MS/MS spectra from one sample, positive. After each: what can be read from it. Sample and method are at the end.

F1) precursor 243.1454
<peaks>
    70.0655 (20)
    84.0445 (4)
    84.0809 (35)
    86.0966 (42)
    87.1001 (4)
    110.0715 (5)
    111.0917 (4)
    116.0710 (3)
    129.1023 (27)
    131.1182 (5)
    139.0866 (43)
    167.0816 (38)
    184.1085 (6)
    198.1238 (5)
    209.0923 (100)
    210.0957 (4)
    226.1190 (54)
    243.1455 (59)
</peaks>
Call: Composition C10H19N4O3+; not identified further. Likely class: Carboxylic acids and derivatives. Confidence 0.99. tR 25 s.
Annotated peaks: m/z 70.0655 C4H8N+ | m/z 84.0445 C4H6NO+ | m/z 84.0809 C5H10N+ | m/z 86.0966 C5H12N+ | m/z 110.0715 C5H8N3+ | m/z 111.0917 C6H11N2+ | m/z 129.1023 C6H13N2O+ | m/z 131.1182 C6H15N2O+ | m/z 139.0866 C7H11N2O+ | m/z 167.0816 C8H11N2O2+ (C2H8N2O lost) | m/z 184.1085 C8H14N3O2+ (C2H5NO lost) | m/z 198.1238 C9H16N3O2+ (CH3NO lost) | m/z 226.1190 C10H16N3O3+ (NH3 lost) | m/z 243.1455 C10H19N4O3+ (precursor)
Chance of each structure for C10H18N4O3 [M+H]+: 2-amino-N-(2-oxoazepan-3-yl)butanediamide, NC(=O)CC(N)C(=O)NC1CCCCNC1=O (29%) | 2-[5-(4-aminobutyl)-3,6-dioxopiperazin-2-yl]acetamide, NCCCCC1NC(=O)C(CC(N)=O)NC1=O (in silico) (3%) | other (68%)

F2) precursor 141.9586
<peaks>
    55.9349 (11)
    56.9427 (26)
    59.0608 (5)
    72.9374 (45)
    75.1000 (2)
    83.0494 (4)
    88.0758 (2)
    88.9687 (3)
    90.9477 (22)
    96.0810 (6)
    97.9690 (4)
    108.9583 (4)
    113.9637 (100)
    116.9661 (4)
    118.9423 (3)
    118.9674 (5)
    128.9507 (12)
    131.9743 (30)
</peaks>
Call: Reads as inorganic or metal-containing ion. Confidence 0.80. tR 25 s.

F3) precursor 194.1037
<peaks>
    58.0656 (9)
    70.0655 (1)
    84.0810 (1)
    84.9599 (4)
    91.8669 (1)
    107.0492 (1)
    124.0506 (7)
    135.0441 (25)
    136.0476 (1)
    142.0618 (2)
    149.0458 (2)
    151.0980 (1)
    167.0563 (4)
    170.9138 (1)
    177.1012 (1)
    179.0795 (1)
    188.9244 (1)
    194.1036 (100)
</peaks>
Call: Likely formula C8H11N5O ([M+H]+, ion C8H12N5O+). tR 26 s.

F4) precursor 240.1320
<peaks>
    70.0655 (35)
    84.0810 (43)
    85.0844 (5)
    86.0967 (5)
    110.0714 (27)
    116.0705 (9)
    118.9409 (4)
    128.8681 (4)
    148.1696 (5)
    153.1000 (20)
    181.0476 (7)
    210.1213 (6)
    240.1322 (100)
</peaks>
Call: Neutral losses: CH2O to 210.1213. Small ions: 116.0705 C5H10NO2+, 86.0967 C5H12N+, 84.0810 C5H10N+, 70.0655 C4H8N+. Ranked ion formulas (unconfirmed): C9H19N3NaO3+, score 0.11. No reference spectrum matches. tR 27 s.

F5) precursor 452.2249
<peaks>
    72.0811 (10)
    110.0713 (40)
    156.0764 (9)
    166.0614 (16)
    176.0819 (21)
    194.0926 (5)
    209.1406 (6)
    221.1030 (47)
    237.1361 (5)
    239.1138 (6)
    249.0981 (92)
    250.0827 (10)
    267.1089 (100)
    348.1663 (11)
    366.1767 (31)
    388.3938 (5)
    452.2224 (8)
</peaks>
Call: Ion formula probably C19H30N7O6+. Confidence 0.55. tR 35 s.
Annotated peaks: m/z 72.0811 C4H10N+ | m/z 110.0713 C5H8N3+ | m/z 156.0764 C6H10N3O2+ | m/z 166.0614 C7H8N3O2+ | m/z 176.0819 C9H10N3O+ | m/z 194.0926 C9H12N3O2+ | m/z 209.1406 C10H17N4O+ | m/z 239.1138 C10H15N4O3+ | m/z 249.0981 C11H13N4O3+ | m/z 250.0827 C11H12N3O4+ | m/z 267.1089 C11H15N4O4+ | m/z 348.1663 C16H22N5O4+ | m/z 366.1767 C16H24N5O5+ (C3H6N2O lost) | m/z 452.2224 C19H30N7O6+ (precursor)
Chance of each structure for C19H29N7O6 [M+H]+: C=C(NC(=O)C(NC(=O)C(Cc1cnc[nH]1)NC(=O)C(N)CCC(=O)O)C(C)C)C(N)=O (in silico) (17%) | other (83%)

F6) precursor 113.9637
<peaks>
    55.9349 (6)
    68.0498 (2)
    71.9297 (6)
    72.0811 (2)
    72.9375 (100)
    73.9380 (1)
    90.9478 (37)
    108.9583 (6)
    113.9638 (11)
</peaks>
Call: Reads as inorganic or metal-containing ion. Confidence 0.80. tR 35 s.

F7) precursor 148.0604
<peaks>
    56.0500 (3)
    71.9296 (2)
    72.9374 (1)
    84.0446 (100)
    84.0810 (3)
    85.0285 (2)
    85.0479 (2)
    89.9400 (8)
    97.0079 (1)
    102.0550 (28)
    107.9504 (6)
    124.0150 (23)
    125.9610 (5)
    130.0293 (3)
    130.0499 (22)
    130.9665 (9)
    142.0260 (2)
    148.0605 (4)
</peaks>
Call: Tentatively glutamic acid, NC(CCC(=O)O)C(=O)O or a related isomer (C5H9NO4, [M+H]+). Confidence 0.62. tR 35 s.
Annotated peaks: m/z 84.0446 C4H6NO+ (CH2O2 + H2O lost) | m/z 102.0550 C4H8NO2+ (CH2O2 lost) | m/z 130.0499 C5H8NO3+ (H2O lost) | m/z 148.0605 C5H10NO4+ (precursor)
Chance of each structure for C5H9NO4 [M+H]+: glutamic acid, NC(CCC(=O)O)C(=O)O (38%) | 4-amino-4-formyloxybutanoic acid, NC(CCC(=O)O)OC=O (4%) | other (58%)

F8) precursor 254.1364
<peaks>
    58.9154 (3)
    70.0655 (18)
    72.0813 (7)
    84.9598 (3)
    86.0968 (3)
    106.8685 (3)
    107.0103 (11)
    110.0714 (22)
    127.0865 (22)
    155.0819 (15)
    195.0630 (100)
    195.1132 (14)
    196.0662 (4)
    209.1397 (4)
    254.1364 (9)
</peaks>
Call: A weak lead: CAR 4:0, C11H21NO4, [M+Na]+. Confidence 0.62. tR 36 s.
Annotated peaks: m/z 70.0655 C4H8N+ | m/z 72.0813 C4H10N+ | m/z 107.0103 C4H4NaO2+ | m/z 195.0630 C8H12NaO4+ (C3H9N lost) | m/z 254.1364 C11H21NNaO4+ (precursor)

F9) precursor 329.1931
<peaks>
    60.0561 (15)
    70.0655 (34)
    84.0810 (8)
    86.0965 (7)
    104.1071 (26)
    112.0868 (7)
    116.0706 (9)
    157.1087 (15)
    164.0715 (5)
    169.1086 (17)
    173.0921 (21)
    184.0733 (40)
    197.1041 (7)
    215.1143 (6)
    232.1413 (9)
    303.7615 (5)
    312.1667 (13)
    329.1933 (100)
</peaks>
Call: Neutral losses: NH3 to 312.1667. Small ions: 169.1086 C7H13N4O+, 157.1087 C6H13N4O+, 116.0706 C5H10NO2+, 112.0868 C5H10N3+, 104.1071 C5H14NO+, 86.0965 C5H12N+, 84.0810 C5H10N+, 70.0655 C4H8N+. No confident formula. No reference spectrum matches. tR 36 s.

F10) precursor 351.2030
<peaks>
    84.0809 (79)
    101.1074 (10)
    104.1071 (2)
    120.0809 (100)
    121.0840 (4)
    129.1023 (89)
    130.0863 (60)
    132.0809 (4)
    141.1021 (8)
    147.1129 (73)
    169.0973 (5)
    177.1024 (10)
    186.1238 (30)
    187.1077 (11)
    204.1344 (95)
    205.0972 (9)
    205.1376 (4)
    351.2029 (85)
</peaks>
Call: Tentatively phenylalanylglycyllysine, NCCCCC(NC(=O)CNC(=O)C(N)Cc1ccccc1)C(=O)O or a related isomer (C17H26N4O4, [M+H]+). Confidence 0.66. tR 37 s.
Annotated peaks: m/z 84.0809 C5H10N+ | m/z 101.1074 C5H13N2+ | m/z 120.0809 C8H10N+ | m/z 129.1023 C6H13N2O+ | m/z 130.0863 C6H12NO2+ | m/z 141.1021 C7H13N2O+ | m/z 147.1129 C6H15N2O2+ | m/z 169.0973 C8H13N2O2+ | m/z 177.1024 C10H13N2O+ | m/z 186.1238 C8H16N3O2+ | m/z 187.1077 C8H15N2O3+ | m/z 204.1344 C8H18N3O3+ | m/z 205.0972 C11H13N2O2+ | m/z 351.2029 C17H27N4O4+ (precursor)
Chance of each structure for C17H26N4O4 [M+H]+: phenylalanylglycyllysine, NCCCCC(NC(=O)CNC(=O)C(N)Cc1ccccc1)C(=O)O (66%) | other (34%)

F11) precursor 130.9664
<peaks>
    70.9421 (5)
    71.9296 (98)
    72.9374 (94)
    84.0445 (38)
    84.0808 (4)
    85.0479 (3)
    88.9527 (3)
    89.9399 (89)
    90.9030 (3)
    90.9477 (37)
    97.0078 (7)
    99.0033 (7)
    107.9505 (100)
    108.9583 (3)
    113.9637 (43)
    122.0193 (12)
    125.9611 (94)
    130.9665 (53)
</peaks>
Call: Reads as inorganic or metal-containing ion. Confidence 0.80. tR 37 s.

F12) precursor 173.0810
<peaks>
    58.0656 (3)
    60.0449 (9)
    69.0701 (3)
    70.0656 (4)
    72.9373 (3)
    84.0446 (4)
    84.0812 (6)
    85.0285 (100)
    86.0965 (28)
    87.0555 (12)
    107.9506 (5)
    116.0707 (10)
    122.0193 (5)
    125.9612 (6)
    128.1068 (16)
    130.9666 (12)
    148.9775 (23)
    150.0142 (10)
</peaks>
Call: Small ions: 116.0707 C5H10NO2+, 85.0285 C4H5O2+. No confident formula. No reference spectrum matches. tR 39 s.

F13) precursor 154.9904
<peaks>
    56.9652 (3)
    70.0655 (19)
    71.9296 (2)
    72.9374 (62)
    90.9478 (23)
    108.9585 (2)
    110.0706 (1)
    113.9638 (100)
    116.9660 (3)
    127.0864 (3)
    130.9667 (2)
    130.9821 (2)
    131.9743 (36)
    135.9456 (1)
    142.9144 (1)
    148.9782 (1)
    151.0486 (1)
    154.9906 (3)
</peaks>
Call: Reads as inorganic or metal-containing ion. Confidence 0.80. tR 41 s.

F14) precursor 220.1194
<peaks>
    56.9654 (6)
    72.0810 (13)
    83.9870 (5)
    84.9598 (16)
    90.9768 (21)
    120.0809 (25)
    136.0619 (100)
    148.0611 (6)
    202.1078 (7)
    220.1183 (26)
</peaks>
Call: Likely Zeatin, CC(=CCNc1nc[nH]c2ncnc1-2)CO (C10H13N5O, [M+H]+). Confidence 0.89. tR 44 s.
Annotated peaks: m/z 72.0810 C4H10N+ | m/z 120.0809 C8H10N+ | m/z 136.0619 C5H6N5+ protonated adenine | m/z 148.0611 C6H6N5+ (C4H8O lost) | m/z 220.1183 C10H14N5O+ (precursor)
Chance of each structure for C10H13N5O [M+H]+: Zeatin, CC(=CCNc1nc[nH]c2ncnc1-2)CO (89%) | other (11%)

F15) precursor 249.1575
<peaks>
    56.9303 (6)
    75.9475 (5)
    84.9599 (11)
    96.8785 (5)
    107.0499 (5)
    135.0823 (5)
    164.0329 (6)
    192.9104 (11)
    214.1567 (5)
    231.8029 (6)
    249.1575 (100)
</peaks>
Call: Composition C12H22N2NaO2+; not identified further. Another ion of the same compound would help confirm this. tR 50 s.

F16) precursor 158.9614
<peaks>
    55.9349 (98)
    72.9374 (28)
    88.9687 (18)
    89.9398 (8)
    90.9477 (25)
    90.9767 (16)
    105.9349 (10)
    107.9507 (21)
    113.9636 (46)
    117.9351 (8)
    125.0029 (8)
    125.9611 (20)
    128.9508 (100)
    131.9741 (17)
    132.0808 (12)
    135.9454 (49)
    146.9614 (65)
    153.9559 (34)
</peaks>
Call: Reads as inorganic or metal-containing ion. Confidence 0.80. tR 52 s.

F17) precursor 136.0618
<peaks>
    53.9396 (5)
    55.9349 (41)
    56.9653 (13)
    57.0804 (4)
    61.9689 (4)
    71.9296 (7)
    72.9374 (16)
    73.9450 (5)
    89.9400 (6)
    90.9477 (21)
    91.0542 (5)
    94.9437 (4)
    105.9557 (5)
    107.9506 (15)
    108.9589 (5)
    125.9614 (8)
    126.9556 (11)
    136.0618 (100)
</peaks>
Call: Reads as inorganic or metal-containing ion. Confidence 0.80. tR 52 s.

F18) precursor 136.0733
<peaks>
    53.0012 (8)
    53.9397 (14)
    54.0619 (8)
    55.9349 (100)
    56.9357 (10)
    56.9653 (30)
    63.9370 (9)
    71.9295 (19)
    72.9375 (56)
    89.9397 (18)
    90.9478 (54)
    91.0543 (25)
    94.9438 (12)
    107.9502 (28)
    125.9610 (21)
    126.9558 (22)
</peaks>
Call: Reads as inorganic or metal-containing ion. Confidence 0.80. tR 55 s.

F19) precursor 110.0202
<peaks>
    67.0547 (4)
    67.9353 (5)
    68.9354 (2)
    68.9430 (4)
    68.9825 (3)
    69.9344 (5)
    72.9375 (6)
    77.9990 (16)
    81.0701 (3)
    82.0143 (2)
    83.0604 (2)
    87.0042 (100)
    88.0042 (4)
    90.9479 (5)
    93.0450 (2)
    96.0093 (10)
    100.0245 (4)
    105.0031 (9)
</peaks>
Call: Probably not a sample metabolite as such: magnesium adduct ion, MgC2H4N3O+. Confidence 0.92. tR 55 s.

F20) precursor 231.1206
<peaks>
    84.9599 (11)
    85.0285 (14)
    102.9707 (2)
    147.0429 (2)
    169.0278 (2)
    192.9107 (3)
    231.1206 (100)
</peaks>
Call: Reads as inorganic or metal-containing ion. A better scan would help confirm this. Confidence 0.78. tR 56 s.

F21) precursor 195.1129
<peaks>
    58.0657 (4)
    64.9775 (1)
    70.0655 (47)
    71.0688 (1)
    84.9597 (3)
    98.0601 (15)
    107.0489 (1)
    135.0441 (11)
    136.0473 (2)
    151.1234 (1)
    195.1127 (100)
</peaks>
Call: Tentatively O=C1C2CCCN2C(=O)C2CCCN12 or a related isomer (C10H14N2O2, [M+H]+). Confidence 0.65. tR 56 s.
Annotated peaks: m/z 58.0657 C3H8N+ | m/z 70.0655 C4H8N+ | m/z 98.0601 C5H8NO+ (C5H7NO lost) | m/z 135.0441 C8H7O2+ (C2H8N2 lost) | m/z 195.1127 C10H15N2O2+ (precursor)
Chance of each structure for C10H14N2O2 [M+H]+: O=C1C2CCCN2C(=O)C2CCCN12 (65%) | other (35%)

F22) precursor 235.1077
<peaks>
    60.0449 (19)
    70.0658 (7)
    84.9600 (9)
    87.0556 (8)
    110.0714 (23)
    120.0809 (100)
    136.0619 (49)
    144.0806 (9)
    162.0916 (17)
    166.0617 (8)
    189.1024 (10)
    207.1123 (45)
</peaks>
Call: Tentatively CYCLO(-PHE-SER), O=C1NC(Cc2ccccc2)C(=O)NC1CO or a related isomer (C12H14N2O3, [M+H]+). Confidence 0.59. tR 59 s.
Annotated peaks: m/z 60.0449 C2H6NO+ | m/z 70.0658 C4H8N+ | m/z 87.0556 C3H7N2O+ | m/z 120.0809 C8H10N+ | m/z 144.0806 C10H10N+ (C2H5NO3 lost) | m/z 162.0916 C10H12NO+ (C2H3NO2 lost) | m/z 189.1024 C11H13N2O+ (CH2O2 lost) | m/z 207.1123 C11H15N2O2+ (CO lost)
Chance of each structure: CYCLO(-PHE-SER), O=C1NC(Cc2ccccc2)C(=O)NC1CO as [M+H]+ (59%) | Ser-phe, NC(CO)C(=O)NC(Cc1ccccc1)C(=O)O as [M+H-H2O]+ (6%) | other (35%)

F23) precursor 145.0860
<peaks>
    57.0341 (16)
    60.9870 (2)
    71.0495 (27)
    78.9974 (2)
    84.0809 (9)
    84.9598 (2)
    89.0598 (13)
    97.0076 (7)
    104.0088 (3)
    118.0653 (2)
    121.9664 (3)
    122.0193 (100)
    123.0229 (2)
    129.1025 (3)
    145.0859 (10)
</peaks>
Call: Composition C7H13O3+; not identified further. Much of the strong signal is not assigned to this ion. tR 60 s.

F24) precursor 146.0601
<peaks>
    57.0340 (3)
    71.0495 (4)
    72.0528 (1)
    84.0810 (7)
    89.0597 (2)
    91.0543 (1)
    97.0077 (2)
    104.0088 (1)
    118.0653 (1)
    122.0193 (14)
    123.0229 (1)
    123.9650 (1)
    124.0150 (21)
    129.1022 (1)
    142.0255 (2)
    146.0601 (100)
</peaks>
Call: Composition C9H8NO+; not identified further. tR 61 s.

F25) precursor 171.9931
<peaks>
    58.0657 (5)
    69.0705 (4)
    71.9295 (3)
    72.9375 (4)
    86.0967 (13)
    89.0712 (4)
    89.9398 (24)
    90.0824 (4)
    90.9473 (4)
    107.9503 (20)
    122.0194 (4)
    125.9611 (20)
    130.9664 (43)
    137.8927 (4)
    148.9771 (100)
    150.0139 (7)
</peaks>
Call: Reads as inorganic or metal-containing ion. Confidence 0.80. tR 67 s.

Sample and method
Source: Pseudomonas psychrophila
MS platform: Q Exactive
Study design: Extracts of Pseudomonas psychrophila isolates from cheese were profiled by untargeted LC-MS/MS. Some cultures were grown with added iron (3 mM Fe), alongside blanks and standard mixes.
Preparation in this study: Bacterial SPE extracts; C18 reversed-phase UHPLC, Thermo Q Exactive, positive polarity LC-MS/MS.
Sample: method: C18 RP, positive, Q Exactive
Title: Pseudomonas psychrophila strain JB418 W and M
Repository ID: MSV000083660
